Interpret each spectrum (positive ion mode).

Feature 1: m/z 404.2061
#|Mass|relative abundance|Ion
1|105.0357|13|
2|116.0082|20|
3|121.0640|26|C8H9O+
4|127.9556|12|
5|129.1015|14|
6|135.0755|12|
7|146.0687|12|
8|163.0776|12|
9|166.1300|17|
10|187.0253|17|C7H7O6+
11|244.0402|19|
12|246.0763|13|
13|252.0524|14|
14|263.1022|13|
15|268.9520|17|
16|277.0756|14|
17|285.1250|15|
18|287.0110|12|
19|303.1384|12|
20|307.6917|15|
21|310.0925|17|
22|328.0809|18|
23|331.9451|17|
24|333.0708|14|
25|344.1138|13|
26|344.1860|264|
27|345.1823|20|
28|353.0966|20|
29|355.1975|13|
30|356.1252|14|
31|357.1343|12|
32|375.1257|22|
33|382.1609|17|
34|387.7111|15|
35|397.0710|17|
36|404.2052|999|C20H31NNaO6+ (precursor)
Call: Best ion formula, uncertain: C20H31NNaO6+. This scan alone may not settle the call. It comes off at 198 s.

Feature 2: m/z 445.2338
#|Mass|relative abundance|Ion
1|95.0511|16|
2|107.9801|21|
3|123.0390|15|
4|137.0607|450|C8H9O2+
5|138.0610|68|
6|147.1186|18|
7|151.0772|22|
8|157.0889|17|
9|179.0724|81|
10|182.0820|17|
11|228.1840|21|
12|233.7516|19|
13|250.1457|598|C14H20NO3+
14|251.1457|124|
15|252.1487|35|
16|267.0249|17|
17|267.1724|527|
18|268.1765|29|
19|269.1801|17|
20|272.0760|17|
21|281.1170|35|C18H17O3+
22|285.0642|37|
23|297.0685|20|
24|320.1700|27|
25|331.1067|17|
26|333.1860|17|
27|339.1141|17|
28|371.0924|28|
29|374.0469|22|
30|381.0065|17|
31|407.1501|16|
32|414.1870|18|
33|416.9750|17|
34|427.2131|16|
35|431.0481|21|
36|445.2349|999|C24H33N2O6+ (precursor)
Call: Tentatively JBIR-94, COc1cc(CCC(=O)NCCCCNC(=O)CCc2ccc(O)c(OC)c2)ccc1O (C24H32N2O6, [M+H]+). Likely class: Phenols. It comes off at 186 s.
Structure candidates for C24H32N2O6 [M+H]+, most likely first: 64% JBIR-94, COc1cc(CCC(=O)NCCCCNC(=O)CCc2ccc(O)c(OC)c2)ccc1O; 36% not listed

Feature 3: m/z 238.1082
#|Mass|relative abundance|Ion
1|94.0639|155|C6H8N+
2|119.0479|91|C8H7O+
3|122.0583|129|
4|123.1121|88|
5|130.0868|88|C6H12NO2+
6|150.0332|53|
7|150.0559|999|C8H8NO2+
8|150.9874|79|
9|151.0573|158|
10|152.0616|73|
11|152.9776|47|
12|164.0706|205|C9H10NO2+
13|173.9964|102|
14|177.0154|82|
15|178.0902|149|
16|182.0830|67|
17|192.0359|73|
18|192.0658|348|C10H10NO3+
19|194.0618|105|
20|194.9828|169|
21|195.1032|61|C11H15O3+
22|195.9797|73|
23|196.9872|58|
24|202.9485|85|
25|208.0558|105|
26|210.0763|70|C10H12NO4+
27|213.0854|88|
28|221.1871|79|
29|223.0182|76|
30|231.9907|70|
31|238.1093|917|C12H16NO4+ (precursor)
Call: Likely formula C12H15NO4 ([M+H]+, ion C12H16NO4+). It comes off at 210 s.
Structure candidates for C12H15NO4 [M+H]+, most likely first: 10% CCOC(=O)CC1CCNC(=O)c2ccoc21; 90% not listed

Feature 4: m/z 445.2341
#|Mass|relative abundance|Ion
1|116.9855|27|
2|122.0399|29|
3|137.0599|578|C8H9O2+
4|138.0476|30|
5|138.0669|87|
6|147.0380|36|
7|149.0141|26|
8|163.0825|45|
9|168.0354|27|
10|168.0515|30|C4H10NO6+
11|179.0708|131|C10H11O3+
12|206.0117|27|
13|246.0725|26|
14|250.1453|510|C14H20NO3+
15|251.1245|63|C9H19N2O6+
16|251.1521|93|
17|262.1416|30|
18|264.0766|31|
19|267.1702|526|C14H23N2O3+
20|268.1312|36|
21|268.1731|138|
22|277.0402|31|
23|283.1265|30|
24|284.9749|26|
25|290.8795|27|
26|295.2151|35|C20H27N2+
27|319.0358|30|
28|329.0400|27|
29|365.0214|41|
30|372.1136|41|
31|379.1673|26|C22H23N2O4+
32|397.6652|29|
33|400.9412|40|
34|412.4633|30|
35|442.6725|26|
36|445.2353|999|C24H33N2O6+ (precursor)
Call: Likely formula C24H32N2O6 ([M+H]+, ion C24H33N2O6+). It comes off at 185 s.
Structure candidates for C24H32N2O6 [M+H]+, most likely first: 39% JBIR-94, COc1cc(CCC(=O)NCCCCNC(=O)CCc2ccc(O)c(OC)c2)ccc1O; 61% not listed

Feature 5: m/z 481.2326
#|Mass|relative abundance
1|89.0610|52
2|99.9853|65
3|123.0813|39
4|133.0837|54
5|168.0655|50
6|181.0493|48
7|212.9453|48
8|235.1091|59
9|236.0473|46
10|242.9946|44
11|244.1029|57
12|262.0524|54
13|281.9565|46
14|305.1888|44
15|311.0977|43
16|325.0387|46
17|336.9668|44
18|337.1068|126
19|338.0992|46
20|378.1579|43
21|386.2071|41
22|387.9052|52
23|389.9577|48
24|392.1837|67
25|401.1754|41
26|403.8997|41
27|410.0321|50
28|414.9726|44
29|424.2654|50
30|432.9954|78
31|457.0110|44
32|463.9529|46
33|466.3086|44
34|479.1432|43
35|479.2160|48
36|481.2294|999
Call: Best ion formula, uncertain: C25H34N2NaO6+. This ion alone may not settle the call. It comes off at 197 s.

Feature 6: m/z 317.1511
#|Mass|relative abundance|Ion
1|105.0331|112|C7H5O+
2|117.1303|42|
3|135.0665|68|C5H11O4+
4|138.0934|42|
5|148.0779|218|
6|149.0606|999|C9H9O2+
7|149.1331|35|
8|150.0632|130|
9|150.0918|42|C9H12NO+
10|163.0728|42|
11|165.0320|39|
12|166.0872|401|C9H12NO2+
13|176.0791|48|
14|178.9946|35|
15|192.0646|45|C10H10NO3+
16|194.0817|254|C10H12NO3+
17|195.0838|54|
18|217.9301|39|
19|218.1504|41|
20|228.1050|39|
21|241.1103|51|
22|250.9446|36|
23|267.0505|38|
24|272.1457|88|
25|273.1317|45|
26|273.1533|42|
27|278.1198|45|
28|292.0353|44|
29|298.2140|39|
30|299.1365|91|
31|300.1537|36|
32|301.1601|106|
33|304.1156|61|
34|306.0301|39|
35|315.1362|36|
36|317.1509|73|C17H21N2O4+ (precursor)
Call: Best ion formula, uncertain: C17H21N2O4+. It comes off at 194 s.

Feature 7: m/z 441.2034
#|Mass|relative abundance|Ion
1|81.0722|53|
2|134.0394|55|
3|141.0618|63|
4|145.0249|116|C4H5N2O4+
5|146.0605|63|C9H8NO+
6|149.0651|53|
7|169.0776|55|
8|177.0548|999|C10H9O3+
9|178.0554|127|
10|178.1129|63|
11|196.0215|55|
12|216.0690|63|
13|232.1164|57|C10H18NO5+
14|232.9818|59|
15|239.1206|53|
16|248.1239|57|
17|259.0086|59|
18|261.9490|78|
19|265.1545|584|C14H21N2O3+
20|266.0339|57|
21|266.1656|91|
22|317.0919|61|
23|328.1303|61|
24|344.0436|78|
25|344.1090|57|
26|347.0894|72|
27|356.9629|63|
28|357.1876|61|
29|376.9997|55|
30|389.1066|55|
31|407.0502|78|
32|410.8648|59|
33|430.2418|106|
34|439.1809|63|
35|439.6784|61|
36|441.2015|461|C24H29N2O6+ (precursor)
Call: Likely Diferuloyl putrescine, COc1cc(C=CC(=O)NCCCCNC(=O)C=Cc2ccc(O)c(OC)c2)ccc1O or a close isomer (C24H28N2O6, [M+H]+). Likely class: Cinnamic acids and derivatives. It comes off at 208 s.
Structure candidates for C24H28N2O6 [M+H]+, most likely first: 45% Diferuloyl putrescine, COc1cc(C=CC(=O)NCCCCNC(=O)C=Cc2ccc(O)c(OC)c2)ccc1O; 11% COc1ccc(C=CC(=O)NCCCCNC(=O)C=Cc2ccc(OC)c(O)c2)cc1O; 5% COc1cc(C=CC(=O)N(CCCCN)C(=O)C=Cc2ccc(O)c(OC)c2)ccc1O; 39% not listed

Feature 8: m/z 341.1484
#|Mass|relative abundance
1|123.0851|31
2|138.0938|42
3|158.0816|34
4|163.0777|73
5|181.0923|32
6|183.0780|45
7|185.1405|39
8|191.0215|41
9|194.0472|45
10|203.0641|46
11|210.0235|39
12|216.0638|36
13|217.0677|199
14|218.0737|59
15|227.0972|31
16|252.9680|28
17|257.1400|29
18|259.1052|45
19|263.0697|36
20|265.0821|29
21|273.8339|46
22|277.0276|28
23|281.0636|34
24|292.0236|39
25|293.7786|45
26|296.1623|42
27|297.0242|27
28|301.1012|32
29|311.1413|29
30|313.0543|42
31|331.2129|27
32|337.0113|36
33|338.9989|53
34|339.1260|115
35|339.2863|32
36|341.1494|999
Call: Best ion formula, uncertain: C17H22N2NaO4+. This scan alone may not settle the call. It comes off at 192 s.

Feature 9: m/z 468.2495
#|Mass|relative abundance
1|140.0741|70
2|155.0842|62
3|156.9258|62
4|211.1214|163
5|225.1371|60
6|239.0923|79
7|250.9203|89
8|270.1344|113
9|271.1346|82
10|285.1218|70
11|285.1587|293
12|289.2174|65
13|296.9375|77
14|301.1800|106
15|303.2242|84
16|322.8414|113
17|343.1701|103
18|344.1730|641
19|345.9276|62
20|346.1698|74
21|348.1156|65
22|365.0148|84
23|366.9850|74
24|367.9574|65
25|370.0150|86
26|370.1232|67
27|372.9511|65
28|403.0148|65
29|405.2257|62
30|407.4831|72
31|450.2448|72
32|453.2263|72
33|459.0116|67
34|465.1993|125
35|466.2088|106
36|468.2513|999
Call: Tentative formulas, best first: C26H34N3O5+ (score 0.10, explains 56%). It comes off at 200 s.

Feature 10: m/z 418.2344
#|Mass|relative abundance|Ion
1|131.0401|64|
2|134.0789|55|
3|136.0057|43|
4|157.0700|41|
5|165.1007|48|
6|166.0871|63|
7|191.0703|52|
8|193.0952|41|
9|207.1107|109|
10|218.9712|54|
11|221.1351|88|
12|230.1536|43|C15H20NO+
13|240.8513|48|
14|243.1369|45|
15|254.8802|43|
16|257.1277|43|
17|260.1110|41|
18|262.1048|50|
19|293.1458|155|
20|294.1573|745|
21|295.1629|80|
22|315.1455|41|
23|319.0760|57|
24|343.1049|50|
25|345.1144|41|
26|353.1954|46|
27|360.8649|50|
28|364.7127|46|
29|373.7192|43|
30|380.8953|70|
31|381.0728|45|
32|381.4214|48|
33|401.2110|46|C23H25N6O+
34|403.0369|43|
35|405.0293|54|
36|418.2334|999|C23H28N7O+ (precursor)
Call: Likely formula C23H27N7O ([M+H]+, ion C23H28N7O+). This scan alone may not settle the call. It comes off at 181 s.
Structure candidates for C23H27N7O [M+H]+, most likely first: 13% O=C1NCC2(CCCC2)n2c1cc1cnc(Nc3ccc(N4CCCCC4)cn3)nc12; 5% [C-]#[N+]c1c(C2CCNCC2)cc(Nc2cc(C)[nH]n2)nc1NCCOc1ccccc1; 82% not listed

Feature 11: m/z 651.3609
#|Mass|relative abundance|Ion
1|112.0879|57|C5H10N3+
2|165.0208|57|
3|181.0451|40|C4H9N2O6+
4|198.0856|37|
5|200.1014|37|
6|214.7526|42|
7|231.1054|40|
8|236.1107|40|
9|237.8820|42|
10|246.1151|60|
11|255.1232|63|
12|257.1371|43|
13|264.1262|88|
14|311.1516|52|C17H19N4O2+
15|312.1877|69|
16|328.3313|45|C19H42N3O+
17|337.0227|43|
18|337.1048|999|
19|338.1068|262|
20|340.1647|57|C19H22N3O3+
21|340.3950|39|
22|352.1709|49|
23|359.2003|96|C13H31N2O9+
24|387.1910|102|C21H27N2O5+
25|465.2656|79|C29H37O5+
26|483.2605|57|C25H39O9+
27|519.2879|52|
28|528.8004|43|
29|536.5060|51|
30|542.9236|49|
31|550.1892|58|
32|557.1252|42|
33|567.3230|67|
34|597.3245|105|
35|634.3541|45|
36|651.3611|142|C32H51N4O10+ (precursor)
Call: Likely formula C32H50N4O10 ([M+H]+, ion C32H51N4O10+). This scan alone may not settle the call. It comes off at 192 s.
Structure candidates for C32H50N4O10 [M+H]+, most likely first: 14% CC(C)CC(NC(=O)C(Cc1ccccc1)NCC(=O)C(O)C(O)C(O)CO)C(=O)NC(CC(C)C)C(=O)N1CCCC1C(=O)O (in silico); 86% not listed

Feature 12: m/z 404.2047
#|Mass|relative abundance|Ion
1|124.0765|17|C7H10NO+
2|131.0043|23|
3|145.0561|18|
4|177.0246|26|
5|178.0444|16|
6|179.0055|18|
7|189.9844|22|
8|195.1111|18|
9|199.0407|21|C12H7O3+
10|201.0096|29|
11|202.9818|21|
12|210.9028|16|
13|234.0944|17|C7H17NNaO6+
14|240.0178|17|
15|249.0427|19|
16|251.0064|16|
17|252.0760|16|
18|273.0307|28|
19|299.1433|18|
20|303.1181|18|C15H20NaO5+
21|308.7880|25|
22|325.2257|23|
23|339.2256|26|
24|341.9975|22|
25|342.1287|21|
26|344.1403|22|
27|344.1812|203|C18H27NNaO4+
28|345.1849|68|
29|370.9808|18|
30|372.6505|21|
31|377.9905|18|
32|381.1005|17|
33|386.3630|21|
34|387.1408|18|
35|402.0276|17|
36|404.2063|999|C20H31NNaO6+ (precursor)
Call: Best ion formula, uncertain: C20H31NNaO6+. It comes off at 197 s.

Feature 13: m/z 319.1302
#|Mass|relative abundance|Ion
1|86.0932|80|
2|138.0540|86|C7H8NO2+
3|155.0833|99|
4|160.0761|144|C10H10NO+
5|166.0524|90|
6|166.0876|157|C9H12NO2+
7|169.0957|106|
8|184.0600|176|C8H10NO4+
9|186.0948|102|
10|188.0704|628|C11H10NO2+
11|192.0224|128|
12|199.1285|173|
13|200.0701|131|C12H10NO2+
14|200.1106|208|
15|201.0076|96|
16|211.9570|122|
17|214.0854|211|C13H12NO2+
18|228.1118|314|
19|230.1394|90|
20|234.1256|128|
21|255.1194|131|
22|256.0023|122|
23|256.0959|958|C15H14NO3+
24|257.0976|154|
25|258.1127|102|C15H16NO3+
26|259.1027|109|
27|270.0952|106|
28|273.1231|166|C15H17N2O3+
29|284.0947|416|
30|285.1107|138|
31|300.0026|122|
32|301.1344|189|
33|302.1034|999|C16H16NO5+
34|303.1081|176|
35|305.1298|96|
36|319.1268|468|C16H19N2O5+ (precursor)
Call: Best ion formula, uncertain: C16H19N2O5+. It comes off at 190 s.

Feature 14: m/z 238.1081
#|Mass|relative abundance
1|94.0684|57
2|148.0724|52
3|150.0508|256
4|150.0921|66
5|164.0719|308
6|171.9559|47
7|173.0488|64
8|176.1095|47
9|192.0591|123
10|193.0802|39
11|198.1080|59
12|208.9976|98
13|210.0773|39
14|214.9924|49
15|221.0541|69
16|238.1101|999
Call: Neutral losses: C2H4 to 210.0773. Fragments with one fitting formula: 150.0921 C9H12NO+. It comes off at 209 s.

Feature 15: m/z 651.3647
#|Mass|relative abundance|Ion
1|75.0399|45|
2|110.0743|59|
3|121.0715|53|
4|156.0598|45|
5|158.0827|55|
6|159.0929|57|C10H11N2+
7|192.8903|45|
8|202.1363|49|
9|212.1288|66|C11H18NO3+
10|228.1011|45|C14H14NO2+
11|234.1647|66|
12|246.1200|57|
13|255.0957|55|
14|296.8890|57|
15|297.1270|62|
16|337.1028|999|
17|338.1087|319|
18|351.1829|57|
19|359.2066|104|
20|369.0620|47|
21|381.0603|47|
22|382.8214|55|
23|405.2057|55|
24|410.2534|68|C22H36NO6+
25|417.9983|49|
26|427.1493|47|C17H23N4O9+
27|446.1747|47|C18H28N3O10+
28|496.3945|49|
29|503.4784|57|
30|523.1424|64|
31|531.0208|51|
32|545.0484|47|
33|577.0375|49|
34|633.8448|47|
35|635.3934|59|
36|651.3632|232|C32H51N4O10+ (precursor)
Call: Likely formula C32H50N4O10 ([M+H]+, ion C32H51N4O10+). This scan alone may not settle the call. It comes off at 191 s.
Structure candidates for C32H50N4O10 [M+H]+, most likely first: 13% CC(C)CC(NC(=O)C(Cc1ccccc1)NCC(=O)C(O)C(O)C(O)CO)C(=O)NC(CC(C)C)C(=O)N1CCCC1C(=O)O (in silico); 87% not listed

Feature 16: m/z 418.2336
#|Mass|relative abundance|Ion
1|90.9793|47|
2|102.0366|40|
3|117.0557|40|
4|140.0532|50|
5|149.0586|55|
6|166.0884|49|
7|168.0914|50|
8|173.0415|40|
9|173.1092|40|
10|175.0692|45|
11|185.0649|40|
12|193.0909|60|
13|195.0331|40|
14|201.0966|45|
15|202.1044|40|
16|209.0192|44|
17|211.0328|38|
18|226.9534|54|
19|231.1461|45|
20|235.0031|42|
21|246.1167|54|
22|249.1632|59|
23|287.0934|47|C17H11N4O+
24|293.1522|202|C16H17N6+
25|294.1131|75|
26|294.1585|999|
27|295.1661|90|C16H19N6+
28|296.1740|45|
29|313.8326|44|
30|341.1544|44|
31|350.1646|45|
32|351.1241|42|
33|356.9726|42|
34|399.1488|47|
35|411.7263|44|
36|418.2368|999|C23H28N7O+ (precursor)
Call: Best ion formula, uncertain: C23H28N7O+. It comes off at 180 s.

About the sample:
Source: Homo sapiens
Mass spectrometer: impact
Run details: time: day 12; clinical group: healthy; method: C18 reverse phase, ESI positive, Maxis Impact HD; material: feces; extract: ethanol-water (9:1)
Project: Malawi Legume Study
MassIVE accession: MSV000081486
